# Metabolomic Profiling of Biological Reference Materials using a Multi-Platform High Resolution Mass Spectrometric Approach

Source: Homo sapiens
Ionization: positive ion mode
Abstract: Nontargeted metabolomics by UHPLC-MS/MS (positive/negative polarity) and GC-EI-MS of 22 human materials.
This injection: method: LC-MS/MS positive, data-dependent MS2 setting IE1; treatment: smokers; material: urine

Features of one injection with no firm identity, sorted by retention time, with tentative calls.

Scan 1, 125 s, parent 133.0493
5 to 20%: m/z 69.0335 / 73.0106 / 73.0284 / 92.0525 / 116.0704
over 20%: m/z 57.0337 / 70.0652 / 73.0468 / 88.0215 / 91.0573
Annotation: Precursor loses C2H4O2 to 73.0284, CH2O2 + H2O to 69.0335. By mass alone: 73.0284 C3H5O2+, 70.0652 C4H8N+, 69.0335 C4H5O+, 57.0337 C3H5O+.

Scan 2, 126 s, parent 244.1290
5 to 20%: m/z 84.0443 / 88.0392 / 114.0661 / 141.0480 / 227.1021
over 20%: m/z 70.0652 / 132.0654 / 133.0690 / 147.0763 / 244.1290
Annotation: [M+H]+ of C10H17N3O4; probably Pro-Gln, NC(=O)CCC(NC(=O)C1CCCN1)C(=O)O or a near isomer. Confidence 0.71.
Structure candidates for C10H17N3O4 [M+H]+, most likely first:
  Pro-Gln, NC(=O)CCC(NC(=O)C1CCCN1)C(=O)O 0.71
  something else 0.29
Peak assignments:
  m/z 244.1290 C10H18N3O4+ precursor
  m/z 227.1021 C10H15N2O4+
  m/z 147.0763 C5H11N2O3+
  m/z 132.0654 C5H10NO3+
  m/z 114.0661 C4H8N3O+
  m/z 88.0392 C3H6NO2+
  m/z 84.0443 C4H6NO+
  m/z 70.0652 C4H8N+

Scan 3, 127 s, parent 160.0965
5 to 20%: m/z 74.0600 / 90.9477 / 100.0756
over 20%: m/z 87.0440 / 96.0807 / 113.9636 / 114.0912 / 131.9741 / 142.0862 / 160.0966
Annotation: [M+H-H2O]+ of C7H15NO4; probably CC(NCCCC(=O)O)C(O)O or a near isomer. Confidence 0.74.
Structure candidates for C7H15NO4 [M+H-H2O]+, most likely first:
  CC(NCCCC(=O)O)C(O)O 0.31
  something else 0.69
Peak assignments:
  m/z 160.0966 C7H14NO3+ precursor
  m/z 142.0862 C7H12NO2+
  m/z 114.0912 C6H12NO+
  m/z 100.0756 C5H10NO+
  m/z 96.0807 C6H10N+
  m/z 87.0440 C4H7O2+
  m/z 74.0600 C3H8NO+

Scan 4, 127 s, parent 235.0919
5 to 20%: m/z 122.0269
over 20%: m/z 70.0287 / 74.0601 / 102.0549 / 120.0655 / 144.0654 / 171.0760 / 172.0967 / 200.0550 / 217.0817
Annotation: [M+H]+ of C8H14N2O6; a weak lead is beta-aspartyl-threonine, CC(O)C(NC(=O)CC(N)C(=O)O)C(=O)O or something close to it. Confidence 0.50.
Structure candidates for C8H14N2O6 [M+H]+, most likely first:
  beta-aspartyl-threonine, CC(O)C(NC(=O)CC(N)C(=O)O)C(=O)O 0.38
  aspartylthreonine, CC(O)C(NC(=O)C(N)CC(=O)O)C(=O)O 0.09
  something else 0.53
Peak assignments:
  m/z 217.0817 C8H13N2O5+
  m/z 200.0550 C8H10NO5+
  m/z 171.0760 C7H11N2O3+
  m/z 144.0654 C6H10NO3+
  m/z 120.0655 C4H10NO3+
  m/z 102.0549 C4H8NO2+
  m/z 74.0601 C3H8NO+
  m/z 70.0287 C3H4NO+

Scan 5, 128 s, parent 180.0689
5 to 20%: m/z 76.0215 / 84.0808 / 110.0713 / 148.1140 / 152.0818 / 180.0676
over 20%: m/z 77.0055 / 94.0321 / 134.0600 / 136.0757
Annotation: Formula candidates: C6H14NO3S+ (52% of fragment height). If right, neutral C6H13NO3S, [M+H]+. Under C6H14NO3S+: fragments: 94.0321 C2H8NOS+, 84.0808 C5H10N+, 77.0055 C2H5OS+, 76.0215 C2H6NS+.

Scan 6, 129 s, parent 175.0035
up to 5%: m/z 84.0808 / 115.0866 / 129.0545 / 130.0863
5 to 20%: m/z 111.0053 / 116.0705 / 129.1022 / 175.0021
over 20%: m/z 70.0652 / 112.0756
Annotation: Not annotated.

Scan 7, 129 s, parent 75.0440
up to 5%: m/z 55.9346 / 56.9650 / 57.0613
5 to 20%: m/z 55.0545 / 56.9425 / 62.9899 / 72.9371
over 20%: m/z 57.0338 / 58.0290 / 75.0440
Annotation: Likely formula C3H6O2 ([M+H]+, ion C3H7O2+).

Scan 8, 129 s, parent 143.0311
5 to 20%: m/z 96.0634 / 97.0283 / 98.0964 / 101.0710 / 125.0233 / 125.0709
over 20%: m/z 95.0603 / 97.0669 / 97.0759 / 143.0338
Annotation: Best ion formula, uncertain: C6H7O4+.

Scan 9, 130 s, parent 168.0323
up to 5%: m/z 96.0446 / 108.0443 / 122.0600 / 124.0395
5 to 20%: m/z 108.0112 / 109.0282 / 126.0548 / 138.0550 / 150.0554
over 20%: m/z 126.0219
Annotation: [M+H]+ of C4H9NO4S; best candidate, uncertain: N-Acetyltaurine, CC(=O)NCCS(=O)(=O)O. Confidence 0.69.
Structure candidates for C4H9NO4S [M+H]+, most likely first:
  N-Acetyltaurine, CC(=O)NCCS(=O)(=O)O 0.69
  something else 0.31
Peak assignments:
  m/z 126.0219 C2H8NO3S+
  m/z 108.0112 C2H6NO2S+

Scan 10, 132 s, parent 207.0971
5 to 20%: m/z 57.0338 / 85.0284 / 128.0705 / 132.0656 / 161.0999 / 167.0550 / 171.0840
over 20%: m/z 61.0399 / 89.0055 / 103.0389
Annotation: [M+H]+ of C7H14N2O5; best candidate, uncertain: [(3R,4R,5R,6S)-3,4,5-trihydroxy-6-methyloxan-2-yl]urea, CC1OC(NC(N)=O)C(O)C(O)C1O. This scan alone may not settle the call. Confidence 0.62.
Structure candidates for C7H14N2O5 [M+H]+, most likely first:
  [(3R,4R,5R,6S)-3,4,5-trihydroxy-6-methyloxan-2-yl]urea, CC1OC(NC(N)=O)C(O)C(O)C1O 0.62
  [3,4-dihydroxy-5-(methoxymethyl)oxolan-2-yl]urea, COCC1OC(NC(N)=O)C(O)C1O 0.03
  something else 0.35
Peak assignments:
  m/z 132.0656 C5H10NO3+
  m/z 128.0705 C6H10NO2+
  m/z 103.0389 C4H7O3+
  m/z 85.0284 C4H5O2+
  m/z 57.0338 C3H5O+

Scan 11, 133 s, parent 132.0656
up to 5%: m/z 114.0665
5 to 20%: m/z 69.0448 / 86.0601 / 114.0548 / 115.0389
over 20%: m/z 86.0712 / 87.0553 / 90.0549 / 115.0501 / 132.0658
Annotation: Likely formula C5H9NO3 ([M+H]+, ion C5H10NO3+).

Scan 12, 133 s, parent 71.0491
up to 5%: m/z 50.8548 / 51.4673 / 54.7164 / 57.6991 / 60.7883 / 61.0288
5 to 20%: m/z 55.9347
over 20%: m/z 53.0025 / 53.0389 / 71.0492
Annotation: Best ion formula, uncertain: C4H7O+. May be an in-source fragment.

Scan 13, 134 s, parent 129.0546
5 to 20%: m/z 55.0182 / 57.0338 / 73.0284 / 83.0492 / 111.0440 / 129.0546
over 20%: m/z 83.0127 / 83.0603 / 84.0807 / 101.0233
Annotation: Precursor loses H2O to 111.0440, C2H4 to 101.0233, CH2O2 to 83.0492, C2H6O to 83.0127. By mass alone: 111.0440 C6H7O2+, 101.0233 C4H5O3+, 83.0603 C4H7N2+, 83.0492 C5H7O+, 83.0127 C4H3O2+, 73.0284 C3H5O2+, 57.0338 C3H5O+, 55.0182 C3H3O+.

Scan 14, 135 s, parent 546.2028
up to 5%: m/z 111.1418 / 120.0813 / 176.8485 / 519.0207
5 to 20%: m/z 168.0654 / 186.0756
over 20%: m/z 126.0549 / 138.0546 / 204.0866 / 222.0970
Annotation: [M+H]+ of C20H35NO16; a weak lead is beta-Galp-(1->4)-Glcp-(1->3)-GalpNAc, CC(=O)NC1C(O)OC(CO)C(O)C1OC1OC(CO)C(OC2OC(CO)C(O)C(O)C2O)C(O)C1O or something close to it. Confidence 0.52.
Peak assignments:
  m/z 222.0970 C8H16NO6+
  m/z 204.0866 C8H14NO5+
  m/z 186.0756 C8H12NO4+
  m/z 168.0654 C8H10NO3+
  m/z 138.0546 C7H8NO2+
  m/z 126.0549 C6H8NO2+

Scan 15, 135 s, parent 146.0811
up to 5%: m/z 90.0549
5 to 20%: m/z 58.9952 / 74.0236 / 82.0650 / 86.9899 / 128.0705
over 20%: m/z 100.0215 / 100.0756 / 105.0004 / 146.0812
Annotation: Best ion formula, uncertain: C6H12NO3+. Some main peaks are unassigned, so the spectrum may be mixed.

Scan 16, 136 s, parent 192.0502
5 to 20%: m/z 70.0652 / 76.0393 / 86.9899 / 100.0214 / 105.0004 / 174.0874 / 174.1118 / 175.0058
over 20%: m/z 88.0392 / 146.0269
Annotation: Likely formula C6H9NO6 ([M+H]+, ion C6H10NO6+). Some main peaks are unassigned, so the spectrum may be mixed.

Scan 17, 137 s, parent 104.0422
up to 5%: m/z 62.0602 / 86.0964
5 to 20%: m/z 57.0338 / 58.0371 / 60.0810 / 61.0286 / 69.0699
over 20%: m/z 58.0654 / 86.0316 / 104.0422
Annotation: Best ion formula, uncertain: C4H7O3+. The selected precursor is its M+1 isotope peak.

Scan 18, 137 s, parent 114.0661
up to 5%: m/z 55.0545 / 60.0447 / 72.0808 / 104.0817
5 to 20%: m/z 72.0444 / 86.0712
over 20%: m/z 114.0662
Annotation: Ion formula C4H8N3O+; adduct and structure open. Confidence 1.00.
Structure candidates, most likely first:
  Creatine, CN(CC(=O)O)C(=N)N as [M+H-H2O]+ 0.30
  Creatinine, CN1CC(=O)NC1=N as [M+H]+ 0.12
  something else 0.58
Peak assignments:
  m/z 114.0662 C4H8N3O+ precursor
  m/z 86.0712 C3H8N3+
  m/z 72.0444 C3H6NO+
  m/z 60.0447 C2H6NO+

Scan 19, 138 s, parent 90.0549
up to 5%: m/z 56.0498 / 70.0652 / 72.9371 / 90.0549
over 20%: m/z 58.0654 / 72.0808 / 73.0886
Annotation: Ion formula C3H8NO2+; adduct and structure open.

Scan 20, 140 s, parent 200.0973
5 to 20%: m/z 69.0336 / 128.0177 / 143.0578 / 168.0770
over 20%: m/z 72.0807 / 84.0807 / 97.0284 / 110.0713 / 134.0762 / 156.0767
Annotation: By mass alone: 110.0713 C5H8N3+.

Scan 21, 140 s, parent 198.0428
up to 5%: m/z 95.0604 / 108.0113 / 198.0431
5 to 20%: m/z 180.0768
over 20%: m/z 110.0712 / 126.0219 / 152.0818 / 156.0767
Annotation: By mass alone: 110.0712 C5H8N3+.

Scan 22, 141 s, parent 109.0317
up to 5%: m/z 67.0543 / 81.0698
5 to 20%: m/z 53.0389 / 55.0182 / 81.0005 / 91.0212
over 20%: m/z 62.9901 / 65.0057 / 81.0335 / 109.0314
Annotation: Likely formula C3H8O2S ([M+H]+, ion C3H9O2S+). Confidence 0.87.
Peak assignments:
  m/z 109.0314 C3H9O2S+ precursor
  m/z 91.0212 C3H7OS+
  m/z 81.0005 CH5O2S+
  m/z 65.0057 CH5OS+
  m/z 62.9901 CH3OS+
  m/z 55.0182 C3H3O+

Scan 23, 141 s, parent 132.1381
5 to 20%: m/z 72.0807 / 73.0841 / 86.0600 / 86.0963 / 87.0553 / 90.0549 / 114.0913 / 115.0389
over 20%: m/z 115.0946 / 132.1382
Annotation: Likely formula C7H17NO ([M+H]+, ion C7H18NO+).

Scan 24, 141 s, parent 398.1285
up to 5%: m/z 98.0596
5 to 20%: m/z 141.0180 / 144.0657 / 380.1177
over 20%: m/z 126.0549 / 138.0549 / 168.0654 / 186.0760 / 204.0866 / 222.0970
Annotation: [M+H]+ of C14H23NO12; a weak lead is beta-GlcpA-(1->3)-GalpNAc, CC(=O)NC1C(O)OC(CO)C(O)C1OC1OC(C(=O)O)C(O)C(O)C1O or something close to it. Confidence 0.57.
Structure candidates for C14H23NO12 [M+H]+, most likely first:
  beta-GlcpA-(1->3)-GalpNAc, CC(=O)NC1C(O)OC(CO)C(O)C1OC1OC(C(=O)O)C(O)C(O)C1O 0.57
  alpha-GlcNAc-(1->4)-GlcA, CC(=O)NC1C(OC2C(C(=O)O)OC(O)C(O)C2O)OC(CO)C(O)C1O 0.04
  something else 0.39
Peak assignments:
  m/z 380.1177 C14H22NO11+
  m/z 222.0970 C8H16NO6+
  m/z 204.0866 C8H14NO5+
  m/z 186.0760 C8H12NO4+
  m/z 168.0654 C8H10NO3+
  m/z 144.0657 C6H10NO3+
  m/z 141.0180 C6H5O4+
  m/z 138.0549 C7H8NO2+
  m/z 126.0549 C6H8NO2+

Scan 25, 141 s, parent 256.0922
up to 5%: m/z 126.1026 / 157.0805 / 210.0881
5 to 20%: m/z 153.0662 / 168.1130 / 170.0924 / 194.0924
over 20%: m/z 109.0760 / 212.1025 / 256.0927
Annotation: Best ion formula, uncertain: C10H14N3O5+. This scan alone may not settle the call. Confidence 0.68.
Peak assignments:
  m/z 256.0927 C10H14N3O5+ precursor
  m/z 212.1025 C9H14N3O3+
  m/z 210.0881 C9H12N3O3+
  m/z 194.0924 C9H12N3O2+
  m/z 170.0924 C7H12N3O2+
  m/z 168.1130 C8H14N3O+
  m/z 153.0662 C7H9N2O2+
  m/z 109.0760 C6H9N2+

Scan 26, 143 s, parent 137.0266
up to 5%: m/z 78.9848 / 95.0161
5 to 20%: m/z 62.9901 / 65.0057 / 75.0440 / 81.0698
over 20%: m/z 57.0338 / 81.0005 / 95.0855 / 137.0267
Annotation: Likely formula C4H8O3S ([M+H]+, ion C4H9O3S+). Confidence 0.74.
Peak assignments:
  m/z 137.0267 C4H9O3S+ precursor
  m/z 95.0161 C2H7O2S+
  m/z 81.0005 CH5O2S+
  m/z 78.9848 CH3O2S+
  m/z 75.0440 C3H7O2+
  m/z 65.0057 CH5OS+
  m/z 62.9901 CH3OS+
  m/z 57.0338 C3H5O+

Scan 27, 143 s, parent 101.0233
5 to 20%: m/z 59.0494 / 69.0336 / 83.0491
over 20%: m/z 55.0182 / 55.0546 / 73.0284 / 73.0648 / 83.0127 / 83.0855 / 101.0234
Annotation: Best ion formula, uncertain: C4H5O3+. Confidence 0.64.
Structure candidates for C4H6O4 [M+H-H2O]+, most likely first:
  Succinic acid, O=C(O)CCC(=O)O 0.30
  something else 0.70
Peak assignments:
  m/z 101.0234 C4H5O3+ precursor
  m/z 83.0127 C4H3O2+
  m/z 73.0284 C3H5O2+
  m/z 55.0182 C3H3O+

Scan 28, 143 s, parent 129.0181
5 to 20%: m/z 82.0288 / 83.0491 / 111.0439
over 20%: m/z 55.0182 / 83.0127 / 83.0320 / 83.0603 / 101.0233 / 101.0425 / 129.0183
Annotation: Ion formula C5H5O4+; adduct and structure open.

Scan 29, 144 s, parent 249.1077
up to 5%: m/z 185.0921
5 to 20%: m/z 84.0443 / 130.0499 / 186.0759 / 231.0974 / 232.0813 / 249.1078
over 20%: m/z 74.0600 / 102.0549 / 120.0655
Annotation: Likely gamma-glutamylthreonine, CC(O)C(NC(=O)CCC(N)C(=O)O)C(=O)O (C9H16N2O6, [M+H]+). Confidence 0.77.
Structure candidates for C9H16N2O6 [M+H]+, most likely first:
  gamma-glutamylthreonine, CC(O)C(NC(=O)CCC(N)C(=O)O)C(=O)O 0.77
  something else 0.23
Peak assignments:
  m/z 249.1078 C9H17N2O6+ precursor
  m/z 232.0813 C9H14NO6+
  m/z 231.0974 C9H15N2O5+
  m/z 186.0759 C8H12NO4+
  m/z 185.0921 C8H13N2O3+
  m/z 130.0499 C5H8NO3+
  m/z 120.0655 C4H10NO3+
  m/z 102.0549 C4H8NO2+
  m/z 84.0443 C4H6NO+
  m/z 74.0600 C3H8NO+

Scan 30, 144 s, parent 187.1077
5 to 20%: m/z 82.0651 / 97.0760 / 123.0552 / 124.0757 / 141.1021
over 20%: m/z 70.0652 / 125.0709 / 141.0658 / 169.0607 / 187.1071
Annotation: Ion formula C8H15N2O3+; adduct and structure open. Confidence 0.97.
Peak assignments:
  m/z 187.1071 C8H15N2O3+ precursor
  m/z 141.1021 C7H13N2O+
  m/z 141.0658 C6H9N2O2+
  m/z 125.0709 C6H9N2O+
  m/z 124.0757 C7H10NO+
  m/z 123.0552 C6H7N2O+
  m/z 97.0760 C5H9N2+
  m/z 82.0651 C5H8N+
  m/z 70.0652 C4H8N+

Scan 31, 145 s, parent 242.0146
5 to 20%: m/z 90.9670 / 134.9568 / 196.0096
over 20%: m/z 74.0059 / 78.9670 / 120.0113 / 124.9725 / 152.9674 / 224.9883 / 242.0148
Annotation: Likely 3-Mercaptolactate-cysteine disulfide, NC(CSSCC(O)C(=O)O)C(=O)O (C6H11NO5S2, [M+H]+). Confidence 0.75.
Structure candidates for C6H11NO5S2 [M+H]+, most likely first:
  3-Mercaptolactate-cysteine disulfide, NC(CSSCC(O)C(=O)O)C(=O)O 0.75
  something else 0.25
Peak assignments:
  m/z 242.0148 C6H12NO5S2+ precursor
  m/z 224.9883 C6H9O5S2+
  m/z 196.0096 C5H10NO3S2+
  m/z 152.9674 C3H5O3S2+
  m/z 134.9568 C3H3O2S2+
  m/z 124.9725 C2H5O2S2+
  m/z 120.0113 C3H6NO2S+
  m/z 90.9670 C2H3S2+
  m/z 78.9670 CH3S2+
  m/z 74.0059 C2H4NS+

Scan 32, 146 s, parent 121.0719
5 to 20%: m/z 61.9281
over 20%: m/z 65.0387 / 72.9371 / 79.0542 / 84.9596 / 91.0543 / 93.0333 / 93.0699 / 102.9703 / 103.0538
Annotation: Best ion formula, uncertain: C2H9N4O2+. The call may need more than this one scan. Some main peaks are unassigned, so the spectrum may be mixed.

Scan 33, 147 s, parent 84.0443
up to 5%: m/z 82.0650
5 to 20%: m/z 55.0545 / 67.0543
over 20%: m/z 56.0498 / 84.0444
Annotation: Likely formula C4H5NO ([M+H]+, ion C4H6NO+). Confidence 0.80.
Peak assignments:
  m/z 84.0444 C4H6NO+ precursor
  m/z 56.0498 C3H6N+

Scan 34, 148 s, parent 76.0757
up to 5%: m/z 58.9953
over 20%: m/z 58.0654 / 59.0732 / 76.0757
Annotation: [M+H]+ of C3H9NO; best candidate, uncertain: Trimethylamine N-oxide, C[N+](C)(C)[O-]. Confidence 0.64.
Structure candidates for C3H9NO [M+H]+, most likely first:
  Trimethylamine N-oxide, C[N+](C)(C)[O-] 0.64
  something else 0.36
Peak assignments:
  m/z 76.0757 C3H10NO+ precursor
  m/z 58.0654 C3H8N+
